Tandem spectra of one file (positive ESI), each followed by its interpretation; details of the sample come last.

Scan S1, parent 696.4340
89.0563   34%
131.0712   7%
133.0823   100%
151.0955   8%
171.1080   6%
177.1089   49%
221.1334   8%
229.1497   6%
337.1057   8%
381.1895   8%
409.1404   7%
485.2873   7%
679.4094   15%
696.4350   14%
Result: Tentative composition C30H66NO16+. This scan alone may not settle the call. Some main peaks are unassigned, so the spectrum may be mixed. RT = 220 s

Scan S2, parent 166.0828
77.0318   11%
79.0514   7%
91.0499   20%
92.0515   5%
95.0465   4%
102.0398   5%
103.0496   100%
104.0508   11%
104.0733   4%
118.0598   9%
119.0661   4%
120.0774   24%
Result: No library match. Formula: undetermined. Precursor loses CH2O2 to 120.0774. Low-mass fragments fit 103.0496 C3H7N2O2+. RT = 51 s

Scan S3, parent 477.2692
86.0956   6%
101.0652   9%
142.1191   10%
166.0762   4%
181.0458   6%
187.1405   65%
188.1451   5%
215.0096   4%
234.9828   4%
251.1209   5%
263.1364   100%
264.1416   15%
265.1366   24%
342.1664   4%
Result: Tentative composition C24H37N4O6+. RT = 223 s

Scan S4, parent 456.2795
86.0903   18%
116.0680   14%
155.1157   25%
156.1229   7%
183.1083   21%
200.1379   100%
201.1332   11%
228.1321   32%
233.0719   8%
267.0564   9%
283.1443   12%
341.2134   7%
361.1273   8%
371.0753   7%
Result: Fragment formulas: 200.1379 C9H18N3O2+, 183.1083 C4H15N4O4+. Tentative composition C21H38N5O6+. (p = 0.60). RT = 212 s

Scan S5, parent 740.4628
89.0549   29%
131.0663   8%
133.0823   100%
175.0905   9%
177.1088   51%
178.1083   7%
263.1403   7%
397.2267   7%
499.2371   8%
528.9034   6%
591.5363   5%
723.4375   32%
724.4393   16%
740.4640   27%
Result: Tentative composition C32H70NO17+. This scan alone may not settle the call. Some main peaks are unassigned, so the spectrum may be mixed. RT = 224 s

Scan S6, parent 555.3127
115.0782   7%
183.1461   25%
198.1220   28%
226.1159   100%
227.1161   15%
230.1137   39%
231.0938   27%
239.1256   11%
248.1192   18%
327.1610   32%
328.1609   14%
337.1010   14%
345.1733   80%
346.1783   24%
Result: Main product ions: 345.1733 C9H25N6O8+, 327.1610 C9H23N6O7+, 231.0938 C4H15N4O7+, 230.1137 C9H16N3O4+. Tentative composition C25H43N6O8+. (p = 0.60). RT = 174 s

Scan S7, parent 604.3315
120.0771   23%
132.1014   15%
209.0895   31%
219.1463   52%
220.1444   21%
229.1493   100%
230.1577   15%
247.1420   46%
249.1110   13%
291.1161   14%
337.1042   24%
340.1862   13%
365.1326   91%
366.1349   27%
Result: Tentative composition C30H46N5O8+. (p = 0.60). RT = 218 s

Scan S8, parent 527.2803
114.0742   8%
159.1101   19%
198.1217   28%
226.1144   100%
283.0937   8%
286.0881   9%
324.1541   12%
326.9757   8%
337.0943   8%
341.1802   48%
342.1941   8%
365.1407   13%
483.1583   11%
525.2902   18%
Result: Assigned ions: 341.1802 C15H25N4O5+, 226.1144 C5H16N5O5+. Tentative composition C23H39N6O8+. (p = 0.58). RT = 175 s

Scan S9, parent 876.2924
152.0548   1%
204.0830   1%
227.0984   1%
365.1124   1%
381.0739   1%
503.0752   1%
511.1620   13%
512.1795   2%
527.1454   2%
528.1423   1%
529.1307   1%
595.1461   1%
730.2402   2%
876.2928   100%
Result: Peaks explained: 730.2402 C28H44NO21+, 527.1454 C16H31O19+, 512.1795 C16H34NO17+. Ion C32H55NNaO25+, likely [M+Na]+ of C32H55NO25; structure open. (p = 0.79). RT = 15 s.
Candidates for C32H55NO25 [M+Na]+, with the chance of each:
- 0.12 Lacto-N-fucopentaose V, CC(=O)NC1C(OC2C(O)C(CO)OC(OC(C(O)CO)C(OC3OC(C)C(O)C(O)C3O)C(O)C=O)C2O)OC(CO)C(O)C1OC1OC(CO)C(O)C(O)C1O
- 0.09 CC(=O)NC1C(OC2C(O)C(O)OC(CO)C2O)OC(CO)C(O)C1OC1OC(CO)C(O)C(OC2OC(CO)C(O)C(O)C2O)C1OC1OC(C)C(O)C(O)C1O
- 0.07 CC(=O)NC1C(OC2C(O)C(CO)OC(OC3C(CO)OC(O)C(O)C3OC3OC(C)C(O)C(O)C3O)C2O)OC(CO)C(O)C1OC1OC(CO)C(O)C(O)C1O
- 0.06 CC(=O)NC1C(OC2C(O)C(CO)OC(OC3C(CO)OC(O)C(O)C3OC3OC(C)C(O)C(O)C3O)C2O)OC(CO)C(OC2OC(CO)C(O)C(O)C2O)C1O
- 0.05 CC(=O)NC1C(OC2C(O)C(CO)OC(OC3C(CO)OC(O)C(O)C3O)C2OC2OC(C)C(O)C(O)C2O)OC(CO)C(O)C1OC1OC(CO)C(O)C(O)C1O
- 0.61 something else

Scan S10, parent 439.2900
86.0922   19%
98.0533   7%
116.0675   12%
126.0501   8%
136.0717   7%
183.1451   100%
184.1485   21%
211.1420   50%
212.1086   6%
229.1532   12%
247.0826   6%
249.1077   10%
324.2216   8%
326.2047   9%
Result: Fragment formulas: 229.1532 C11H21N2O3+, 136.0717 C3H10N3O3+. Tentative composition C22H39N4O5+. Some main peaks are unassigned, so the spectrum may be mixed. RT = 218 s

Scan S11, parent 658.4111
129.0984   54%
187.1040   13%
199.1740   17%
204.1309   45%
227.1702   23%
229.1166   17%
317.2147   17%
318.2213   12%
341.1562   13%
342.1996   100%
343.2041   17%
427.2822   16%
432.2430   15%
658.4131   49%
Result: Fragment formulas: 432.2430 C18H34N5O7+, 318.2213 C23H28N+. Tentative composition C30H56N7O9+. RT = 196 s

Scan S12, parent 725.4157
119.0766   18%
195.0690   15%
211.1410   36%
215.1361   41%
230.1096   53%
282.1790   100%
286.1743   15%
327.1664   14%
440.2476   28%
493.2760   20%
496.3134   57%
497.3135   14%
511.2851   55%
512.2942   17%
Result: Fragments: 512.2942 C25H42N3O8+, 511.2851 C23H39N6O7+, 286.1743 C13H24N3O4+. Ion C33H57N8O10+, likely [M+H]+ of C33H56N8O10; structure open. (p = 0.74). RT = 201 s

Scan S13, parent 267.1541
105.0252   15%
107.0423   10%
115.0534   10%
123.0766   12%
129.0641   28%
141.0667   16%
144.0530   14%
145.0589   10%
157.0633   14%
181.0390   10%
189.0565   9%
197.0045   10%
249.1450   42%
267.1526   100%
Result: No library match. Formula: undetermined. RT = 214 s

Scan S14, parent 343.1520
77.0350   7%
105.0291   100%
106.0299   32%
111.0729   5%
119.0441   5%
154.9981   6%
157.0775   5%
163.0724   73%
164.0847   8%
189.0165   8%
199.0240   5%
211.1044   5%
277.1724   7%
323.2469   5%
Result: Composition C20H23O5+; not identified further. Some main peaks are unassigned, so the spectrum may be mixed. RT = 68 s

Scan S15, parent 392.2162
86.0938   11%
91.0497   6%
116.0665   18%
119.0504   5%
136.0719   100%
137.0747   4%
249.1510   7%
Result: Fragment formulas: 136.0719 C3H10N3O3+, 91.0497 C2H7N2O2+. Tentatively Ile-Tyr-Pro, CCC(C)C(N)C(=O)NC(Cc1ccc(O)cc1)C(=O)N1CCCC1C(=O)O or a related isomer (C20H29N3O5, [M+H]+). (p = 0.51). RT = 183 s.
Candidates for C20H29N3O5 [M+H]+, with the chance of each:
- 0.06 Leu-Tyr-Pro, CC(C)CC(N)C(=O)NC(Cc1ccc(O)cc1)C(=O)N1CCCC1C(=O)O
- 0.04 Ile-Tyr-Pro, CCC(C)C(N)C(=O)NC(Cc1ccc(O)cc1)C(=O)N1CCCC1C(=O)O
- 0.90 something else

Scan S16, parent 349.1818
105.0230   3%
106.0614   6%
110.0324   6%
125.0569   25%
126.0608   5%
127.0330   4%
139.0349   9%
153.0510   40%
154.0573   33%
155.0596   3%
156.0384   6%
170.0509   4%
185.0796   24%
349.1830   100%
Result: Tentatively heptaethylene glycol, OCCOCCOCCOCCOCCOCCOCCO or a related isomer (C14H30O8, [M+Na]+). This ion alone may not settle the call. (p = 0.67). RT = 180 s

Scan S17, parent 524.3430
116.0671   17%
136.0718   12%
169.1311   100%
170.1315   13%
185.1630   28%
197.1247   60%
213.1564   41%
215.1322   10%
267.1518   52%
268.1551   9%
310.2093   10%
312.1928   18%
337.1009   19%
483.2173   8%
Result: Peaks explained: 197.1247 C5H17N4O4+, 136.0718 C3H10N3O3+. Tentative composition C26H46N5O6+. (p = 0.63). RT = 215 s.
Candidates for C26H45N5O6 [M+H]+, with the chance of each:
- 0.18 CC(C)CC(NC(=O)C(N)C(C)C)C(=O)N1CCCC1C(=O)NC(C(=O)N1CCCC1C(=O)O)C(C)C
- 0.82 something else

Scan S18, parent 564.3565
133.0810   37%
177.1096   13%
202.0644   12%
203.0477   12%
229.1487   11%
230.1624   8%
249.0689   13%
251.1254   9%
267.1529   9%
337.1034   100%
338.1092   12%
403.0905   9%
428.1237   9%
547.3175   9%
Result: Composition C24H54NO13+; not identified further. This scan alone may not settle the call. Some main peaks are unassigned, so the spectrum may be mixed. RT = 206 s

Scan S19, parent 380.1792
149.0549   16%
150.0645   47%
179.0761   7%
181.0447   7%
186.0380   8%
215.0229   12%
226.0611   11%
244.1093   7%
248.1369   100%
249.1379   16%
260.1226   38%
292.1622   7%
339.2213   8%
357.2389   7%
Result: Ion C18H26N3O6+, likely [M+H]+ of C18H25N3O6; structure open. This scan alone may not settle the call. (p = 0.76). RT = 230 s.
Candidates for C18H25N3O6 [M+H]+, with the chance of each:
- 0.30 CCCCCC(=O)Cc1cnc2ccn(C3OC(CO)C(O)C3O)c(=O)n12
- 0.70 something else

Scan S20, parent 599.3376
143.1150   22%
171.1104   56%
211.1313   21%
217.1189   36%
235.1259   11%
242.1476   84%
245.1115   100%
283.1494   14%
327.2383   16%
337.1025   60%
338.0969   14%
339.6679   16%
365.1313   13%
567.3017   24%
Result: Tentative composition C27H47N6O9+. This scan alone may not settle the call. (p = 0.80). RT = 211 s

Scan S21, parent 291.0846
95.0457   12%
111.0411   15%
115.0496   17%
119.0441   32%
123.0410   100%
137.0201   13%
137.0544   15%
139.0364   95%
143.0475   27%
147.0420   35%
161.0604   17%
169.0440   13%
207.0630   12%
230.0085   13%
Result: Composition C15H15O6+; not identified further. Some main peaks are unassigned, so the spectrum may be mixed. RT = 183 s

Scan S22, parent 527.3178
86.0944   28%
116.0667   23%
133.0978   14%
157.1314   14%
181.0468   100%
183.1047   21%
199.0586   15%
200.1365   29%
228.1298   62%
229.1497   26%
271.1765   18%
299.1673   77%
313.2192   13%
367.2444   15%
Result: Peaks explained: 299.1673 C8H23N6O6+, 228.1298 C5H18N5O5+. Tentative composition C24H43N6O7+. (p = 0.58). RT = 223 s

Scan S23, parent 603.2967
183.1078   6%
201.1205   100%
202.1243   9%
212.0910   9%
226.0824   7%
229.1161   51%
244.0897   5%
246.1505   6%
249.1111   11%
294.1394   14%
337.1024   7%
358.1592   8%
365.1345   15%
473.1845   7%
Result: Fragment formulas: 365.1345 C17H21N2O7+, 358.1592 C15H24N3O7+, 294.1394 C9H20N5O6+, 249.1111 C14H17O4+, 226.0824 C9H12N3O4+, 212.0910 C10H14NO4+. Tentative composition C25H43N6O11+. (p = 0.58). RT = 205 s.
Candidates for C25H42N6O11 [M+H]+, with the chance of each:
- 0.19 CC(NC(=O)C(C)NC(=O)C(CC(=O)O)NC(=O)C(NC(=O)C(CCC(=O)O)NC(=O)C(N)C(C)C)C(C)C)C(=O)O
- 0.04 CC(C)CC(NC(=O)C(CCC(=O)O)NC(=O)C(N)CC(N)=O)C(=O)NC(CCC(=O)O)C(=O)NC(C(=O)O)C(C)C
- 0.77 something else

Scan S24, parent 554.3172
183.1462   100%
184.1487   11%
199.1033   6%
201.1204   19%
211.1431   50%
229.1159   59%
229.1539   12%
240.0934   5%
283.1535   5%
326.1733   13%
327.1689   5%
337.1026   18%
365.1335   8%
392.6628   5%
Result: Fragments: 365.1335 C17H21N2O7+, 337.1026 C15H17N2O7+, 240.0934 C5H14N5O6+, 229.1539 C11H21N2O3+, 211.1431 C11H19N2O2+, 199.1033 C4H15N4O5+. Tentative composition C26H44N5O8+. RT = 198 s

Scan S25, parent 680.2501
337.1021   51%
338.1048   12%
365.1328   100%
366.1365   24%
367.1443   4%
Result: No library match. Formula candidates: C30H43NNaO15+ (94% of fragment height). RT = 127 s

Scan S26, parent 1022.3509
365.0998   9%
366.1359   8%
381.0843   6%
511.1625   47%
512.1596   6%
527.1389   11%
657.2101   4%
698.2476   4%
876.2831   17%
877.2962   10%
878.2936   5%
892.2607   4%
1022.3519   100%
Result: Peaks explained: 876.2831 C30H54NO28+, 366.1359 C12H25NNaO10+. Ion C38H65NNaO29+, likely [M+Na]+ of C38H65NO29; structure open. Class: Organooxygen compounds. (p = 0.98). RT = 16 s.
Candidates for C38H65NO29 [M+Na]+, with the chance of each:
- 0.23 Glycan LNDFH II, CC(=O)NC1C(OC2C(O)C(CO)OC(OC(C(O)CO)C(OC3OC(C)C(O)C(O)C3O)C(O)C=O)C2O)OC(CO)C(OC2OC(C)C(O)C(O)C2O)C1OC1OC(CO)C(O)C(O)C1O
- 0.19 CC(=O)NC1C(OC2C(O)C(CO)OC(OC(C(O)CO)C(OC3OC(C)C(O)C(O)C3O)C(O)C=O)C2O)OC(CO)C(OC2OC(CO)C(O)C(O)C2O)C1OC1OC(C)C(O)C(O)C1O
- 0.10 CC(=O)NC1C(OC2C(CO)OC(OC3C(CO)OC(O)C(O)C3O)C(O)C2OC2OC(C)C(O)C(O)C2O)OC(CO)C(OC2OC(C)C(O)C(O)C2O)C1OC1OC(CO)C(O)C(O)C1O
- 0.06 CC(=O)NC1C(OC2C(O)C(O)OC(CO)C2O)OC(CO)C(OC2OC(C)C(O)C(O)C2O)C1OC1OC(CO)C(O)C(OC2OC(CO)C(O)C(O)C2O)C1OC1OC(C)C(O)C(O)C1O
- 0.42 something else

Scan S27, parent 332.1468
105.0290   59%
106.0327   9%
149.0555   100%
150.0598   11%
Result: Composition C18H22NO5+; not identified further. This scan alone may not settle the call. Some main peaks are unassigned, so the spectrum may be mixed. RT = 133 s

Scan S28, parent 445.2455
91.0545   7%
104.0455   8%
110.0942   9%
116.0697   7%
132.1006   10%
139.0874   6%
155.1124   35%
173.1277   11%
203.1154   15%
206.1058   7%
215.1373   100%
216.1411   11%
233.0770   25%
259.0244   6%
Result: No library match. Formula: undetermined. Low-mass fragments fit 116.0697 C5H10NO2+, 91.0545 C7H7+. RT = 192 s

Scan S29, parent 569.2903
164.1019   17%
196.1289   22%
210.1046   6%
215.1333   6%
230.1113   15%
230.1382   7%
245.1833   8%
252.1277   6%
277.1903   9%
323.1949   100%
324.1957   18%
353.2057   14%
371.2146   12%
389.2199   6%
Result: Tentative composition C25H41N6O9+. The call may need more than this one scan. (p = 0.76). RT = 180 s.
Candidates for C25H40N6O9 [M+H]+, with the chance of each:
- 0.13 CCC(C)C(NC(=O)C(CCC(=O)O)NC(=O)C1CCCN1C(=O)C1CCCN1)C(=O)NC(CC(N)=O)C(=O)O
- 0.03 CC(C)CC(NC(=O)C(CCC(=O)O)NC(=O)C1CCCN1C(=O)C1CCCN1)C(=O)NC(CC(N)=O)C(=O)O (in silico)
- 0.84 something else

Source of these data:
Species: Homo sapiens
MS platform: maXis
Study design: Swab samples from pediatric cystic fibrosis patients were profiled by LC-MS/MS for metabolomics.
Method: maXis LC-MS/MS
Clinical group: pediatric cystic fibrosis
Data set: Pediatric CF samples
